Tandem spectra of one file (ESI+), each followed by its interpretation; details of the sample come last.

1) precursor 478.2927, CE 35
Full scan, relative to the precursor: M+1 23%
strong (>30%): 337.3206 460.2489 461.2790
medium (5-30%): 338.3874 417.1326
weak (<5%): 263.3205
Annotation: Best ion formula, uncertain: C23H45NO7P+. A better scan would help confirm this. Some main peaks are unassigned, so the spectrum may be mixed. Retention time: 79.6 min.

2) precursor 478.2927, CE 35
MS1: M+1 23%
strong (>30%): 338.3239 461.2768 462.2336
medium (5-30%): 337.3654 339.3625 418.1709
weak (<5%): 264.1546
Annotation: Best ion formula, uncertain: C23H45NO7P+. A better scan would help confirm this. Some main peaks are unassigned, so the spectrum may be mixed. Retention time: 79.6 min.

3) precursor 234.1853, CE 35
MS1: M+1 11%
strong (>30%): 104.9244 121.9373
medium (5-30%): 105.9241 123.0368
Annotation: Best ion formula, uncertain: C15H24NO+. Some main peaks are unassigned, so the spectrum may be mixed. Retention time: 79.7 min.

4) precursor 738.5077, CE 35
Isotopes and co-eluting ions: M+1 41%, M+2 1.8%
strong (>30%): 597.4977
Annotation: Best ion formula, uncertain: C41H73NO8P+. Retention time: 79.7 min.

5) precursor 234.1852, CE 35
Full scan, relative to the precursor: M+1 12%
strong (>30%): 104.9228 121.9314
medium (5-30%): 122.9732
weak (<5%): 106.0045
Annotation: Best ion formula, uncertain: C15H24NO+. Some main peaks are unassigned, so the spectrum may be mixed. Retention time: 79.7 min.

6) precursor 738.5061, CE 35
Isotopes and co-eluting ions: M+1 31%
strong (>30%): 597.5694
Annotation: Best ion formula, uncertain: C41H73NO8P+. A better scan would help confirm this. Some main peaks are unassigned, so the spectrum may be mixed. Retention time: 79.7 min.

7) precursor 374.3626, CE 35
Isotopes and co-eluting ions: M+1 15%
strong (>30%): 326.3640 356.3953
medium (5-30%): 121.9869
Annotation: Best ion formula, uncertain: C22H48NO3+. A better scan would help confirm this. Retention time: 79.8 min.

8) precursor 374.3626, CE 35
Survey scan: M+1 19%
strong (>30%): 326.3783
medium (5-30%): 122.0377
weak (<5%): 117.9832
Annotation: Best ion formula, uncertain: C22H48NO3+. Retention time: 79.8 min.

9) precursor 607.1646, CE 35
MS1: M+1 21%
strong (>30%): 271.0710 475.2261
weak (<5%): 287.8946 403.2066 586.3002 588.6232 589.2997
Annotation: Tentative formulas, best first: C20H37N2O15P2+ (score 0.13, explains 66%). Retention time: 79.9 min.

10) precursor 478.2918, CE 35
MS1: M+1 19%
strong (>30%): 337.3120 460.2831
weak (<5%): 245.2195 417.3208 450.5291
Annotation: A weak lead: LPE 18:2, C23H44NO7P, [M+H]+. A better scan would help confirm this. (p = 0.67). Retention time: 79.9 min.
Peak assignments: 460.2831 = C23H43NO6P+ (H2O lost)

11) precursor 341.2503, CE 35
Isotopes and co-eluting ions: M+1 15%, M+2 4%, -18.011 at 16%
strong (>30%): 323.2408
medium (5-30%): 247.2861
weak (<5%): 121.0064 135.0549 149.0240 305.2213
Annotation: Tentative formulas, best first: C20H37O2S+ (score 0.41, explains 32%). Losses from the precursor: H2O to 323.2408. Retention time: 80.0 min.

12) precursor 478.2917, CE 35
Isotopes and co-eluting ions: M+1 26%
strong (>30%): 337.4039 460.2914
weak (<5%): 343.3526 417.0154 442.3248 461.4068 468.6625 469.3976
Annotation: Best ion formula, uncertain: C23H45NO7P+. A better scan would help confirm this. Some main peaks are unassigned, so the spectrum may be mixed. Retention time: 80.0 min.

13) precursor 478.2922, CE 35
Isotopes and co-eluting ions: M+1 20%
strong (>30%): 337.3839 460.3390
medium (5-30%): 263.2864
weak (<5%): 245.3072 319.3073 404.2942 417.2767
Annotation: Best ion formula, uncertain: C23H45NO7P+. A better scan would help confirm this. Some main peaks are unassigned, so the spectrum may be mixed. Retention time: 80.0 min.

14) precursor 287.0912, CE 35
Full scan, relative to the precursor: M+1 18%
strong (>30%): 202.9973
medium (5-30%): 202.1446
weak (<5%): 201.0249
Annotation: Tentative formulas, best first: C16H15O5+ (score 0.82, explains 57%). If right, neutral C16H14O5, [M+H]+. Retention time: 80.1 min.

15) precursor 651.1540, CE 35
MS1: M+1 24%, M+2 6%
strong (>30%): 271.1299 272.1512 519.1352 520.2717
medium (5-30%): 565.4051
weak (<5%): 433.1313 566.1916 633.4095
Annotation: Composition C29H31O17+; not identified further. A better scan would help confirm this. Some main peaks are unassigned, so the spectrum may be mixed. Retention time: 80.1 min.

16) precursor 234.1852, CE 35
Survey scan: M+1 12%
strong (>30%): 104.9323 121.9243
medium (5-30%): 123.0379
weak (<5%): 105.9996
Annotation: Best ion formula, uncertain: C15H24NO+. A better scan would help confirm this. Some main peaks are unassigned, so the spectrum may be mixed. Retention time: 80.1 min.

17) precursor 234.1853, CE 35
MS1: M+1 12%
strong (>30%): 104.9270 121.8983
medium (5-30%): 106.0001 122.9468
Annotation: Best ion formula, uncertain: C15H24NO+. A better scan would help confirm this. Some main peaks are unassigned, so the spectrum may be mixed. Retention time: 80.2 min.

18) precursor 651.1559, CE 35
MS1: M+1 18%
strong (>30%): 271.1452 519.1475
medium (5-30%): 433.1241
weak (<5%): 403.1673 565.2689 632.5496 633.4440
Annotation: Composition C29H31O17+; not identified further. A better scan would help confirm this. Some main peaks are unassigned, so the spectrum may be mixed. Retention time: 80.2 min.

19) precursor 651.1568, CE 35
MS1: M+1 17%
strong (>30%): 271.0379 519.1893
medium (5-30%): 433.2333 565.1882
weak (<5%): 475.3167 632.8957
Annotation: Composition C29H31O17+; not identified further. A better scan would help confirm this. (p = 0.97). Retention time: 80.3 min.

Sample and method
Listed for the study as a whole: Petroselinum crispum, blank sample
MS platform: LTQ-FT (Thermo Fisher Scientific)
Sample: organism: Petroselinum crispum; cultivar: Paramount; treatment: cultivation shelf grown, 34S labeled
Title: LC-MS analysis of parsley
Repository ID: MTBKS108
